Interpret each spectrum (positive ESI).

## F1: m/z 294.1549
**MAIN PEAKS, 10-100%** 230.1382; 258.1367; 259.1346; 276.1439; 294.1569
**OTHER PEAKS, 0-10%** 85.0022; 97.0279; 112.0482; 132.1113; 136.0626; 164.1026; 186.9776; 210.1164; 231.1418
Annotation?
C12H24NO7+; most likely C12H23NO7 as [M+H]+. No structure assigned. Confidence 0.79. Observed at 0.5 min.
Peak assignments: 294.1569: C12H24NO7+ precursor; 276.1439: C12H22NO6+ (loss of H2O); 230.1382: C11H20NO4+ (loss of CH2O2 + H2O); 97.0279: C5H5O2+

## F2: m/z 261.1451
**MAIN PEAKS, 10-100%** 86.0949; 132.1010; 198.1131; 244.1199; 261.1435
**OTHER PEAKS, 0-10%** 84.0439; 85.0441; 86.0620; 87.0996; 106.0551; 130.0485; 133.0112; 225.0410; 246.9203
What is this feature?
Tentatively gamma-Glutamylleucine, CC(C)CC(NC(=O)CCC(N)C(=O)O)C(=O)O or a related isomer (C11H20N2O5, [M+H]+). Likely class: Carboxylic acids and derivatives. This scan alone may not settle the call. Confidence 0.54. Observed at 1.7 min.
Chance of each structure for C11H20N2O5 [M+H]+: gamma-Glutamylleucine, CC(C)CC(NC(=O)CCC(N)C(=O)O)C(=O)O 0.39; gamma-Glu-Ile, CCC(C)C(NC(=O)CCC(N)C(=O)O)C(=O)O 0.26; 2-[[(4S)-4-amino-4-carboxybutanoyl]amino]hexanoic acid, CCCCC(NC(=O)CCC(N)C(=O)O)C(=O)O 0.06; other 0.29
Peak assignments: 261.1435: C11H21N2O5+ precursor; 198.1131: C10H16NO3+ (loss of CH5NO2); 132.1010: C6H14NO2+; 84.0439: C4H6NO+

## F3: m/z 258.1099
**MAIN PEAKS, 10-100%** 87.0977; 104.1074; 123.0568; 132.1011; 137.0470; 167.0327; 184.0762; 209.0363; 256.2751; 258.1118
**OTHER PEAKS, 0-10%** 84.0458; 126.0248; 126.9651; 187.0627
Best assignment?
Low-mass fragments fit 104.1074 C5H14NO+. Possible markers: 104.1074 (choline). Ranked ion formulas (unconfirmed): C8H21NO6P+ (score 0.11, explains 35%). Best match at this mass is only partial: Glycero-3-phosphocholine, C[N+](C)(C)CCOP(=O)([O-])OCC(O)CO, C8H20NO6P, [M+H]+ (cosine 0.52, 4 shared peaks). Observed at 0.4 min.

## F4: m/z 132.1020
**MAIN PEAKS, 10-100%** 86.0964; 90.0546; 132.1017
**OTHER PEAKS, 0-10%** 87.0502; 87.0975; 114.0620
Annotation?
Tentatively Leucine, CC(C)CC(N)C(=O)O or a related isomer (C6H13NO2, [M+H]+). Likely class: Carboxylic acids and derivatives. Confidence 0.55. Observed at 0.3 min.
Chance of each structure for C6H13NO2 [M+H]+: Leucine, CC(C)CC(N)C(=O)O 0.55; Isoleucine, CCC(C)C(N)C(=O)O 0.06; other 0.39
Peak assignments: 132.1017: C6H14NO2+ precursor; 90.0546: C3H8NO2+ (loss of C3H6); 86.0964: C5H12N+ (loss of CH2O2)

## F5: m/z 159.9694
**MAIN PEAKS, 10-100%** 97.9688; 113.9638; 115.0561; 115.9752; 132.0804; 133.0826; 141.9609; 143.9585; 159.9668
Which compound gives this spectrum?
Likely inorganic or metal-containing ion. Confidence 0.65. Observed at 1.6 min.

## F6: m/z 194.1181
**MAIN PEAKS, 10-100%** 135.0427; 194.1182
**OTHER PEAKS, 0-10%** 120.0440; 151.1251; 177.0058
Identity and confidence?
C11H16NO2+; most likely C11H15NO2 as [M+H]+. No structure assigned. Observed at 1.5 min.

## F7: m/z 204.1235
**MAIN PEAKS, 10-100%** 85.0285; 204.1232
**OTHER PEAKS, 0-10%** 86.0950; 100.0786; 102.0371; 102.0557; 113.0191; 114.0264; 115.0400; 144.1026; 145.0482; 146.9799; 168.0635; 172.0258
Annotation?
Ion formula C9H18NO4+; adduct and structure open. This scan alone may not settle the call. Confidence 0.98. Observed at 0.3 min.
Chance of each structure for C9H18NO4 [M+H]+: Acetylcarnitine, CC(=O)OC(CC(=O)O)C[N+](C)(C)C 0.30; other 0.70
Peak assignments: 204.1232: C9H18NO4+ precursor; 144.1026: C7H14NO2+ (loss of C2H4O2); 102.0557: C4H8NO2+; 85.0285: C4H5O2+

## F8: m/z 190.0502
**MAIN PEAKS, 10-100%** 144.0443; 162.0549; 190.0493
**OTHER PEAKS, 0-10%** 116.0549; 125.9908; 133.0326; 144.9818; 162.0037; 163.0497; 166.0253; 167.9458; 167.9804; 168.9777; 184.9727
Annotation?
C10H8NO3+; most likely C10H7NO3 as [M+H]+. No structure assigned. This scan alone may not settle the call. Confidence 0.80. Observed at 1.7 min.
Chance of each structure for C10H7NO3 [M+H]+: Kynurenic acid, O=C(O)c1cc(=O)c2ccccc2[nH]1 0.12; other 0.88
Peak assignments: 190.0493: C10H8NO3+ precursor; 162.0549: C9H8NO2+ (loss of CO); 144.0443: C9H6NO+ (loss of CH2O2)

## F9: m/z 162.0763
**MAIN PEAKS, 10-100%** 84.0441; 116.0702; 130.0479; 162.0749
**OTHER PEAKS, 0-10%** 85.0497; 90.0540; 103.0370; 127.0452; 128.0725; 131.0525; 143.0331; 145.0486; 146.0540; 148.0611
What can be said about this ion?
[M+H]+ of C6H11NO4, probably Glutamic acid gamma methyl ester, COC(=O)CCC(N)C(=O)O. Likely class: Carboxylic acids and derivatives. This scan alone may not settle the call. Confidence 0.80. Observed at 0.3 min.
Chance of each structure for C6H11NO4 [M+H]+: Glutamic acid gamma methyl ester, COC(=O)CCC(N)C(=O)O 0.80; other 0.20
Peak assignments: 162.0749: C6H12NO4+ precursor; 148.0611: C5H10NO4+ (loss of CH2); 145.0486: C6H9O4+ (loss of NH3); 116.0702: C5H10NO2+ (loss of CH2O2); 90.0540: C3H8NO2+ (loss of C3H4O2); 84.0441: C4H6NO+ (loss of C2H6O3)

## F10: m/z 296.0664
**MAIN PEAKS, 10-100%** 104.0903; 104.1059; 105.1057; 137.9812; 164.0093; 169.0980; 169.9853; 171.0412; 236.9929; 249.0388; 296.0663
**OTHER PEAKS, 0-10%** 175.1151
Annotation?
Tentative composition C8H20KNO6P+. This scan alone may not settle the call. Observed at 0.3 min.

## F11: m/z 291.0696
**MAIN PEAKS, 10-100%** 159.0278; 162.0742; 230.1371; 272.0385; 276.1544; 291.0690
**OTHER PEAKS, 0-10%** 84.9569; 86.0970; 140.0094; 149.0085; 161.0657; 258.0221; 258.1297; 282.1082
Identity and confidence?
[M+Na]+ of C10H12N4O5, probably Inosine, O=c1nc[nH]c2c1ncn2C1OC(CO)C(O)C1O. Likely class: Purine nucleosides. This ion alone may not settle the call. Confidence 0.85. Observed at 0.5 min.
Peak assignments: 291.0690: C10H12N4NaO5+ precursor; 159.0278: C5H4N4NaO+; 140.0094: C4H2N3O3+

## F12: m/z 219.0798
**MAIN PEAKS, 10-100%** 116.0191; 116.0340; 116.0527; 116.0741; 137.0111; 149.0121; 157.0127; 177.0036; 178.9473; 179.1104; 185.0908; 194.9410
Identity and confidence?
Losses from the precursor: H2S to 185.0908. Low-mass fragments fit 116.0340 C4H6NO3+. Observed at 1.2 min.

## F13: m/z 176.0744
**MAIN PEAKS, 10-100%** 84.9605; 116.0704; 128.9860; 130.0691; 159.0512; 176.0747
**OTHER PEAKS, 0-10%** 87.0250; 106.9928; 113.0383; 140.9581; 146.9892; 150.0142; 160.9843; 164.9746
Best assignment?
Ion formula C7H14NO2S+; adduct and structure open. This scan alone may not settle the call. Observed at 1.4 min.

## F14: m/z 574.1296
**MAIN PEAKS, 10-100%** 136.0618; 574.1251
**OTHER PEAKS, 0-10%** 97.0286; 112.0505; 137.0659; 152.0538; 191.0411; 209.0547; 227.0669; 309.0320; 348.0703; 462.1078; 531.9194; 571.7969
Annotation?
C19H25N7O12P+; most likely C19H24N7O12P as [M+H]+. No structure assigned. Confidence 0.97. Observed at 1.5 min.
Chance of each structure for C19H24N7O12P [M+H]+: Nc1ncnc2c1ncn2C1OC(CO)C(OP(=O)(O)OCC2OC(n3ccc(=O)[nH]c3=O)C(O)C2O)C1O 0.25; Uridylyladenosine, Nc1ncnc2c1ncn2C1OC(COP(=O)(O)OC2C(CO)OC(n3ccc(=O)[nH]c3=O)C2O)C(O)C1O 0.17; other 0.58
Peak assignments: 574.1251: C19H25N7O12P+ precursor; 136.0618: C5H6N5+; 112.0505: C4H6N3O+; 97.0286: C5H5O2+

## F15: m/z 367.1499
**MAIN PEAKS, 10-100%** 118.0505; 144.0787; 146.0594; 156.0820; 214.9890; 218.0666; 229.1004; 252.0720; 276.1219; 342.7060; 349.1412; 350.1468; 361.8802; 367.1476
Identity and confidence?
Ion formula C17H23N2O7+; adduct and structure open. This scan alone may not settle the call. Observed at 1.6 min.

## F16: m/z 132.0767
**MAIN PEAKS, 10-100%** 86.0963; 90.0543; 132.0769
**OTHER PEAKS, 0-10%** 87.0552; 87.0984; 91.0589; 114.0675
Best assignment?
Ion formula C4H10N3O2+; adduct and structure open. Observed at 0.3 min.

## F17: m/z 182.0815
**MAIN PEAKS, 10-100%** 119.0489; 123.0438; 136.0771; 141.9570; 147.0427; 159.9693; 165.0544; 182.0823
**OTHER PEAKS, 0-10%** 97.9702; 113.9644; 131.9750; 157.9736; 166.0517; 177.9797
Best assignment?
Ion formula C9H12NO3+; adduct and structure open. This scan alone may not settle the call. Observed at 0.5 min.

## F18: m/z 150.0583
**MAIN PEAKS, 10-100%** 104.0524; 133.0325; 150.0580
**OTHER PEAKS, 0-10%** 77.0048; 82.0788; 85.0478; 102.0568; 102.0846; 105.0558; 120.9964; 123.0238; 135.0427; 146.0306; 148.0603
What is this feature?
[M+H]+ of C5H11NO2S, probably Methionine, CSCCC(N)C(=O)O. Likely class: Carboxylic acids and derivatives. This scan alone may not settle the call. Confidence 0.85. Observed at 0.3 min.
Chance of each structure for C5H11NO2S [M+H]+: Methionine, CSCCC(N)C(=O)O 0.85; other 0.15
Peak assignments: 150.0580: C5H12NO2S+ precursor; 133.0325: C5H9O2S+ (loss of NH3); 104.0524: C4H10NS+ (loss of CH2O2)

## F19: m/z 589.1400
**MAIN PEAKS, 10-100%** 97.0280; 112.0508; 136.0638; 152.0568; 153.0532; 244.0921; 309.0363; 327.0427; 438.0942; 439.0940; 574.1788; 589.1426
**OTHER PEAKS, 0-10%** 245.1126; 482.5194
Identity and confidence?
Tentatively Nc1ccn(C2OC(COP(=O)(O)OC3C(O)C(CO)OC3n3cnc4c(=O)[nH]c(N)nc43)C(O)C2O)c(=O)n1 or a related isomer (C19H25N8O12P, [M+H]+). Confidence 0.51. Observed at 1.5 min.
Chance of each structure for C19H25N8O12P [M+H]+: Nc1ccn(C2OC(COP(=O)(O)OC3C(CO)OC(n4cnc5c(=O)[nH]c(N)nc54)C3O)C(O)C2O)c(=O)n1 0.24; Nc1ccn(C2OC(CO)C(OP(=O)(O)OCC3OC(n4cnc5c(=O)[nH]c(N)nc54)C(O)C3O)C2O)c(=O)n1 0.20; Nc1ccn(C2OC(COP(=O)(O)OC3C(O)C(CO)OC3n3cnc4c(=O)[nH]c(N)nc43)C(O)C2O)c(=O)n1 0.07; Nc1ccn(C2OC(CO)C(OP(=O)(O)C(O)C3OC(n4cnc5c(=O)[nH]c(N)nc54)C(O)C3O)C2O)c(=O)n1 0.06; N=c1ccn(C2OC(CO)C(O)C2OP(=O)(O)OCC2OC(n3cnc4c(O)nc(=N)[nH]c43)C(O)C2O)c(O)n1 0.06; other 0.37
Peak assignments: 589.1426: C19H26N8O12P+ precursor; 152.0568: C5H6N5O+; 112.0508: C4H6N3O+; 97.0280: C5H5O2+

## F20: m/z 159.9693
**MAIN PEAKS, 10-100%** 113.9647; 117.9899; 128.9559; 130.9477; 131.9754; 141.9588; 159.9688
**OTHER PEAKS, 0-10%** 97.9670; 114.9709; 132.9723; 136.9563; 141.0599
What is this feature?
Likely inorganic or metal-containing ion. Confidence 0.65. Observed at 1.2 min.

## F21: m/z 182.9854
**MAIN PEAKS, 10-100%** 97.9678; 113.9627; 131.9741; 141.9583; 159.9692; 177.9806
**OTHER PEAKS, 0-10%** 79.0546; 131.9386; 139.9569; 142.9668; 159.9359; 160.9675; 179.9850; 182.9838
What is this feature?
Likely inorganic or metal-containing ion. Confidence 0.80. Observed at 0.9 min.

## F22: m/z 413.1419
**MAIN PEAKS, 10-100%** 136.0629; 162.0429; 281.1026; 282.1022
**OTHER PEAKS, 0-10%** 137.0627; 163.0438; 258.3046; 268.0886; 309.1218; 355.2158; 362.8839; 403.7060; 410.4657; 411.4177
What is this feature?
[M+H]+ of C15H20N6O8; best candidate, uncertain: N6-Threonylcarbamoyladenosine, CC(O)C(NC(=O)Nc1ncnc2c1ncn2C1OC(CO)C(O)C1O)C(=O)O. Likely class: Purine nucleosides. Confidence 0.56. Observed at 1.7 min.
Chance of each structure for C15H20N6O8 [M+H]+: N6-Threonylcarbamoyladenosine, CC(O)C(NC(=O)Nc1ncnc2c1ncn2C1OC(CO)C(O)C1O)C(=O)O 0.56; CC(O)C(NC(=O)N(c1ncnc2nc[nH]c12)C1OC(CO)C(O)C1O)C(=O)O 0.05; CC(O)C(NC(=O)Nc1ncnc2nc[nH]c12)C(=O)OC1OC(CO)C(O)C1O 0.03; other 0.36
Peak assignments: 268.0886: C6H14N5O7+; 162.0429: C8H6N2O2+•; 136.0629: C7H8N2O+•

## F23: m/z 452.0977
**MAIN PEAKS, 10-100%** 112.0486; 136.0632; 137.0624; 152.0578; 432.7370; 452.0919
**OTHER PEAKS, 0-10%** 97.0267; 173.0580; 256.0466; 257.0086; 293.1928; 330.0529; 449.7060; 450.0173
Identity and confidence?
Tentative composition C17H19N5O8P+. Confidence 0.58. Observed at 1.6 min.
Chance of each structure for C17H18N5O8P [M+H]+: benzoyl-AMP, Nc1ncnc2c1ncn2C1OC(COP(=O)(O)OC(=O)c2ccccc2)C(O)C1O 0.39; other 0.61
Peak assignments: 452.0919: C17H19N5O8P+ precursor; 256.0466: C11H6N5O3+

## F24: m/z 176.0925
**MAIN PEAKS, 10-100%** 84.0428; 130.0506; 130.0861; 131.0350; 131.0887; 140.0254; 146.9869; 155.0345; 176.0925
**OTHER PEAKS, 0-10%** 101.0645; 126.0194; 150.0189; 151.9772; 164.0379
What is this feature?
C7H14NO4+; most likely C7H13NO4 as [M+H]+. No structure assigned. Observed at 0.4 min.

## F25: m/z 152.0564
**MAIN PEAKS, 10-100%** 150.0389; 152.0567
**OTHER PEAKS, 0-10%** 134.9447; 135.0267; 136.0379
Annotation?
Tentative composition C5H6N5O+. Observed at 0.5 min.

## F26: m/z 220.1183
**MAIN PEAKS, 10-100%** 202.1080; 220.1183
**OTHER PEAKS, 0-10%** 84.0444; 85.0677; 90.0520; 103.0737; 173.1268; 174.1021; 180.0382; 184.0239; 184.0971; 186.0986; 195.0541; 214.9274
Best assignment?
C9H18NO5+; most likely C9H17NO5 as [M+H]+. No structure assigned. Observed at 1.5 min.

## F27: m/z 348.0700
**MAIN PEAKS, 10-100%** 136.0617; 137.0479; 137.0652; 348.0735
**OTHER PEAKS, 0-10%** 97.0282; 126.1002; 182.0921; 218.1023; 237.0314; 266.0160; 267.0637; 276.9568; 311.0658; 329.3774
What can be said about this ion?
Tentatively adenosine 5'-monophosphate, Nc1ncnc2c1ncn2C1OC(COP(=O)(O)O)C(O)C1O or a related isomer (C10H14N5O7P, [M+H]+). Confidence 0.56. Observed at 0.4 min.
Chance of each structure for C10H14N5O7P [M+H]+: adenosine 5'-monophosphate, Nc1ncnc2c1ncn2C1OC(COP(=O)(O)O)C(O)C1O 0.26; 2'-Adenylic acid, Nc1ncnc2c1ncn2C1OC(CO)C(O)C1OP(=O)(O)O 0.11; 3'-AMP, Nc1ncnc2c1ncn2C1OC(CO)C(OP(=O)(O)O)C1O 0.04; Alpha-adenosine monophosphate, Nc1ncnc2ncn(C3OC(COP(=O)(O)O)C(O)C3O)c12 0.04; other 0.55
Peak assignments: 348.0735: C10H15N5O7P+ precursor; 136.0617: C5H6N5+

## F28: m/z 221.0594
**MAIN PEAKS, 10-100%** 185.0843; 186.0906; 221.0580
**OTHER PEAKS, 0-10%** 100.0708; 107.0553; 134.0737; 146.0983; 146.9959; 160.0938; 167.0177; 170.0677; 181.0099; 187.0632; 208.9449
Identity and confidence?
Ion formula C10H10ClN4+; adduct and structure open. This scan alone may not settle the call. Observed at 1.7 min.

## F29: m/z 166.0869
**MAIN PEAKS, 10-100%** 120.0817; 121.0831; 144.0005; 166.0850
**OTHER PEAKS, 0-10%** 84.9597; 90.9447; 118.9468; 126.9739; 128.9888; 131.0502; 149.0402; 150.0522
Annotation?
Ion formula C9H12NO2+; adduct and structure open. This scan alone may not settle the call. Observed at 1.0 min.

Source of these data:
Sample origin: Mus musculus
Acquired on: maXis
Sample: treatment: poly I:C, Streptococcus; material: fetal intestine
Dataset: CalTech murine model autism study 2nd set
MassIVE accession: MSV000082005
